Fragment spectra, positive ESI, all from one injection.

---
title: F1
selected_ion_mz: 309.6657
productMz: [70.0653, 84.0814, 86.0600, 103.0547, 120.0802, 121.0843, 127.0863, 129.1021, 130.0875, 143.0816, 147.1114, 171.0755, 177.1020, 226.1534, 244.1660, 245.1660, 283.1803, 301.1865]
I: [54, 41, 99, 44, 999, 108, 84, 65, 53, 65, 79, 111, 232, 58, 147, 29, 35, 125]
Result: By mass alone: 86.0600 C4H8NO+, 70.0653 C4H8N+. Observed at 2.3 min.

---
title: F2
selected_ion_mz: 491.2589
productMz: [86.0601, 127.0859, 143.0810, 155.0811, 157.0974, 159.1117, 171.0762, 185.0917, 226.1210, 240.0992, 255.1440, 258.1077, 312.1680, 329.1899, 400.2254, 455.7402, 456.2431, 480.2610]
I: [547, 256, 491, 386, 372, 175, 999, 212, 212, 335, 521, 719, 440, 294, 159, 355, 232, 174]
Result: By mass alone: 86.0601 C4H8NO+. Observed at 2.4 min.

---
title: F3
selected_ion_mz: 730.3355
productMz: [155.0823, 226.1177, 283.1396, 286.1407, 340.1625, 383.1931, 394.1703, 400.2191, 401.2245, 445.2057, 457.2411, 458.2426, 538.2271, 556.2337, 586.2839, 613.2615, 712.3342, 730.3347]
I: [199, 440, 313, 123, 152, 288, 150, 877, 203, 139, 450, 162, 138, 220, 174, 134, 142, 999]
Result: Ranked ion formulas (unconfirmed): C40H48N3O10+ (92% of fragment height). Observed at 2.4 min.

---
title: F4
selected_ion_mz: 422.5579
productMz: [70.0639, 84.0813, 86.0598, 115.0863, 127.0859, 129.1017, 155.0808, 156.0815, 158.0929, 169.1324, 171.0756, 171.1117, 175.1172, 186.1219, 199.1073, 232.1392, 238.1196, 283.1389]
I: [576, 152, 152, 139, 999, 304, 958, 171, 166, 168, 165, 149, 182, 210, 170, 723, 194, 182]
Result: By mass alone: 115.0863 C5H11N2O+, 86.0598 C4H8NO+, 84.0813 C5H10N+, 70.0639 C4H8N+. Observed at 2.5 min.

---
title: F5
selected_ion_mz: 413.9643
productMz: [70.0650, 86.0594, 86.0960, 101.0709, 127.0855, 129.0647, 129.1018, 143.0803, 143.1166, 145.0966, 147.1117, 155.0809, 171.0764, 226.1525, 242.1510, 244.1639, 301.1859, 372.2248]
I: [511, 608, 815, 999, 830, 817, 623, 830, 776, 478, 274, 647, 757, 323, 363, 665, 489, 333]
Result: By mass alone: 101.0709 C4H9N2O+, 86.0960 C5H12N+, 86.0594 C4H8NO+, 70.0650 C4H8N+. Observed at 2.5 min.

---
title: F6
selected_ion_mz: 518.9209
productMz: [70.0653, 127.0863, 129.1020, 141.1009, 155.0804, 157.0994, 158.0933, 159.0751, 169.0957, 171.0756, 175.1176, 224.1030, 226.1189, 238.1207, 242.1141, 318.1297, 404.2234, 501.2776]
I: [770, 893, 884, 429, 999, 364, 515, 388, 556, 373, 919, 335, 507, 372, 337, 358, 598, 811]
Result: By mass alone: 70.0653 C4H8N+. Observed at 2.5 min.

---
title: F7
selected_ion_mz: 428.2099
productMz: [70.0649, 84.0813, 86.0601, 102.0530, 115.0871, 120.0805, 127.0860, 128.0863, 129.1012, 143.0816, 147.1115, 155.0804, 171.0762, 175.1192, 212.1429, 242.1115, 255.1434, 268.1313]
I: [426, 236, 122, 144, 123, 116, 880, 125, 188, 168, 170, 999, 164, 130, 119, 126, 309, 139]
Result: By mass alone: 147.1115 C6H15N2O2+, 115.0871 C5H11N2O+, 102.0530 C4H8NO2+, 86.0601 C4H8NO+, 84.0813 C5H10N+, 70.0649 C4H8N+. Observed at 2.5 min.

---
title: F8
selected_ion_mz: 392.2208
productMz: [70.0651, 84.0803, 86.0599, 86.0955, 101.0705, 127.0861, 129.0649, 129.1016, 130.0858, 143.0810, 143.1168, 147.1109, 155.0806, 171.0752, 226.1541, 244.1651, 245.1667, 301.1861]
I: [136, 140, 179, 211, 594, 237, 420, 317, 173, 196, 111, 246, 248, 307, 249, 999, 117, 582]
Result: By mass alone: 147.1109 C6H15N2O2+, 101.0705 C4H9N2O+, 86.0955 C5H12N+, 86.0599 C4H8NO+, 84.0803 C5H10N+, 70.0651 C4H8N+. Observed at 2.5 min.

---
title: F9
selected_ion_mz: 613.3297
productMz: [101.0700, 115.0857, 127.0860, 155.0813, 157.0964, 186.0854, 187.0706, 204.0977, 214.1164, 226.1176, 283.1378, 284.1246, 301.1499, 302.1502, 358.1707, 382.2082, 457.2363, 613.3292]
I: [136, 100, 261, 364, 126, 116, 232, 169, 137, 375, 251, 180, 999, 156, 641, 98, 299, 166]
assignment: ["C4H9N2O+", "C5H11N2O+", "C6H11N2O+", null, "C7H13N2O2+", null, null, null, null, "C10H16N3O3+", null, null, null, null, null, null, null, "C26H45N8O9+ precursor"]
Result: Likely formula C26H44N8O9 ([M+H]+, ion C26H45N8O9+). Confidence 0.80. Observed at 2.5 min.

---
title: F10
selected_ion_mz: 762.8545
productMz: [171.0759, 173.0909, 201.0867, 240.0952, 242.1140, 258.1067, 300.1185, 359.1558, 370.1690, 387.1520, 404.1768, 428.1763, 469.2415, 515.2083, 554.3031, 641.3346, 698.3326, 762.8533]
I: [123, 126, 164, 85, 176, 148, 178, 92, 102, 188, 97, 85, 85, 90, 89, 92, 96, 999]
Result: No annotation. Observed at 2.5 min.

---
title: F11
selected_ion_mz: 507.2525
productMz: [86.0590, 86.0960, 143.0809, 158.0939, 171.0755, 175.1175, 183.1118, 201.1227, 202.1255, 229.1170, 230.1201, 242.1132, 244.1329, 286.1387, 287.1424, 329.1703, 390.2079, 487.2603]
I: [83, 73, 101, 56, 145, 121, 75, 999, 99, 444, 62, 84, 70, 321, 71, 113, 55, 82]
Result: By mass alone: 86.0960 C5H12N+, 86.0590 C4H8NO+. Observed at 2.5 min.

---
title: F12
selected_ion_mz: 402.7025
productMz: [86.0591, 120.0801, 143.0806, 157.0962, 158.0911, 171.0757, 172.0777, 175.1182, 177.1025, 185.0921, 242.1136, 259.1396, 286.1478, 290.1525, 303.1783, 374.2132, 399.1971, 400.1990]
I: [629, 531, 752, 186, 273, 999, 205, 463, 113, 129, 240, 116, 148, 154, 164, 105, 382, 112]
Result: By mass alone: 86.0591 C4H8NO+. Observed at 2.6 min.

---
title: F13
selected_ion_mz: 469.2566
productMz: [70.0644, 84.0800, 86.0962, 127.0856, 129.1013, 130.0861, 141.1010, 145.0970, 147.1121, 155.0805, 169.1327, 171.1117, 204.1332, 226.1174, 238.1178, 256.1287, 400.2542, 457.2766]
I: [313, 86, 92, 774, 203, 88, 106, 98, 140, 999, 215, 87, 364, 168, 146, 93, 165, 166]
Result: By mass alone: 86.0962 C5H12N+, 84.0800 C5H10N+, 70.0644 C4H8N+. Observed at 2.6 min.

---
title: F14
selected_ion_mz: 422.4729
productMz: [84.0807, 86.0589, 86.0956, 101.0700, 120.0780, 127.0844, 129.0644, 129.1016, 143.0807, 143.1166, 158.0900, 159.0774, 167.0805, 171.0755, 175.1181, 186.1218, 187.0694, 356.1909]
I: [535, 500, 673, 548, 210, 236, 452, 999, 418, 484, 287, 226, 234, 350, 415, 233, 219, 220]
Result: By mass alone: 101.0700 C4H9N2O+, 86.0956 C5H12N+, 86.0589 C4H8NO+, 84.0807 C5H10N+. Observed at 2.6 min.

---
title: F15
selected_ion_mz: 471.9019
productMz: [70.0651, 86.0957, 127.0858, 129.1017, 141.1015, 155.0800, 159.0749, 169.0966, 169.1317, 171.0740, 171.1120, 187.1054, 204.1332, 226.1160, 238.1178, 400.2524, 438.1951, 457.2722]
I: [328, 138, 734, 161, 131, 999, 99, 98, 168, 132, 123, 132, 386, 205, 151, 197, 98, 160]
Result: By mass alone: 86.0957 C5H12N+, 70.0651 C4H8N+. Observed at 2.6 min.

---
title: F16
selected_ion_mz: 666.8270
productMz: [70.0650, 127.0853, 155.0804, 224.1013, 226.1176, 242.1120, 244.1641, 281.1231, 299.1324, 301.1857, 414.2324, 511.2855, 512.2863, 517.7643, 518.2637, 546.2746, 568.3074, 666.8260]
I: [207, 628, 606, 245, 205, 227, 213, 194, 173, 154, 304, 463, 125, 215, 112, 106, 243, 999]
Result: By mass alone: 70.0650 C4H8N+. Observed at 2.6 min.

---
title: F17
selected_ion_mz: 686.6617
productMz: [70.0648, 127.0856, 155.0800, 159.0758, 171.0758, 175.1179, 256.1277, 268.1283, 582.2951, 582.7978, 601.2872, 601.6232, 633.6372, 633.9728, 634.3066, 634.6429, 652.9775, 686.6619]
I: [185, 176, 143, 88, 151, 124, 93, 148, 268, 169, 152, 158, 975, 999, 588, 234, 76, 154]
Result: By mass alone: 70.0648 C4H8N+. Observed at 2.6 min.

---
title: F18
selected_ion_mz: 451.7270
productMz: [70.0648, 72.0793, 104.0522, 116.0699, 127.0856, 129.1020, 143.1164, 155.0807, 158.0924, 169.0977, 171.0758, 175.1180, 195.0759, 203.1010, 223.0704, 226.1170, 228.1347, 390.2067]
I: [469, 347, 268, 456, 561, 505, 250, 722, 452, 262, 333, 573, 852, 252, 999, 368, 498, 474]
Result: By mass alone: 116.0699 C5H10NO2+, 72.0793 C4H10N+, 70.0648 C4H8N+. Observed at 2.6 min.

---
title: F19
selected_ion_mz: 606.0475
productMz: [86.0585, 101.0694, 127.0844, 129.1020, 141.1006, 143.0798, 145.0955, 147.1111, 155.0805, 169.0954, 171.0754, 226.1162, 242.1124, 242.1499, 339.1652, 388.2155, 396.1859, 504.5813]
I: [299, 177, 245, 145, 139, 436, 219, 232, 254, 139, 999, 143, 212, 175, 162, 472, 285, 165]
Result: By mass alone: 147.1111 C6H15N2O2+, 145.0955 C6H13N2O2+, 101.0694 C4H9N2O+, 86.0585 C4H8NO+. Observed at 2.6 min.

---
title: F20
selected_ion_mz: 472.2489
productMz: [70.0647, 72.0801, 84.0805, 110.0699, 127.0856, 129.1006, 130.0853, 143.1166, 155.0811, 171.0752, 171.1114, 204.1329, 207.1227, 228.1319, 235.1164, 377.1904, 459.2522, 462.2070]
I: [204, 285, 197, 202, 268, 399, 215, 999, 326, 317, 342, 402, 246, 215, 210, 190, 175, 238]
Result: By mass alone: 84.0805 C5H10N+, 72.0801 C4H10N+, 70.0647 C4H8N+. Observed at 2.7 min.

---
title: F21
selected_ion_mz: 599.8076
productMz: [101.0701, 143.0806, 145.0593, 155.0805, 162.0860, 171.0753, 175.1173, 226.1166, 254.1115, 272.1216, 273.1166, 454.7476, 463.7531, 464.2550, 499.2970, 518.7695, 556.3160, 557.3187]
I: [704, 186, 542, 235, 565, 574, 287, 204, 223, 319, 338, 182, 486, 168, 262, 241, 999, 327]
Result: By mass alone: 145.0593 C5H9N2O3+, 101.0701 C4H9N2O+. Observed at 2.7 min.

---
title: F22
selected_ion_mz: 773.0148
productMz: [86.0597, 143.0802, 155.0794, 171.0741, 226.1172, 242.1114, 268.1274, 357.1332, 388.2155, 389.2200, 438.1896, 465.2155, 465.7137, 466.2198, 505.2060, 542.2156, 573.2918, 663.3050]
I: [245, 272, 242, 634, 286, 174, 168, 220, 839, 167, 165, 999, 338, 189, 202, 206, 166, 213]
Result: By mass alone: 86.0597 C4H8NO+. Observed at 2.7 min.

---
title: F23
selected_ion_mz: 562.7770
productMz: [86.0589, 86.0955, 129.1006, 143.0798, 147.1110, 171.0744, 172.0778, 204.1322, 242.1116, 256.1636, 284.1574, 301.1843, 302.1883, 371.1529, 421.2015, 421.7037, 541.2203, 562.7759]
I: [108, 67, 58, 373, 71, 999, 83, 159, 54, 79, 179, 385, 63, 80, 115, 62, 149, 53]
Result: By mass alone: 147.1110 C6H15N2O2+, 86.0955 C5H12N+, 86.0589 C4H8NO+. Observed at 2.7 min.

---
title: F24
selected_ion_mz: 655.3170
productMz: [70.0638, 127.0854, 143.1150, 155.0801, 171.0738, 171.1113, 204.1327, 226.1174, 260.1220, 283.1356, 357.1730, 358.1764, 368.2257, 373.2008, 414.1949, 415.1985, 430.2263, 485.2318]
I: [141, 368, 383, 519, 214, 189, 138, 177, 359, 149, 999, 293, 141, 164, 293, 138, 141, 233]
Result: By mass alone: 70.0638 C4H8N+. Observed at 2.7 min.

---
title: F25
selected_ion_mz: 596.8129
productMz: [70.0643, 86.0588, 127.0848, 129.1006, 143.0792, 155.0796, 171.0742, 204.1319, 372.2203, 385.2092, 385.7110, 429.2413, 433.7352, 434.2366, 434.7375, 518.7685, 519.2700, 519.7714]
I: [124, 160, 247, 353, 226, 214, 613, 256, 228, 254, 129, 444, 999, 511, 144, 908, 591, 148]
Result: Neutral losses: C6H6 to 518.7685. By mass alone: 86.0588 C4H8NO+, 70.0643 C4H8N+. Observed at 2.8 min.

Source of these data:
Organism or sample type: Acinonyx jubatus
Acquired on: maXis
Preparation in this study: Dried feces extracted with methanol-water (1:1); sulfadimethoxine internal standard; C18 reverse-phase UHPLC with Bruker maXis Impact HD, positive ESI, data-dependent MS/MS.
Material: feces
Time: Day 4
Health: unhealthy
Method: C18 positive ESI maXis
Data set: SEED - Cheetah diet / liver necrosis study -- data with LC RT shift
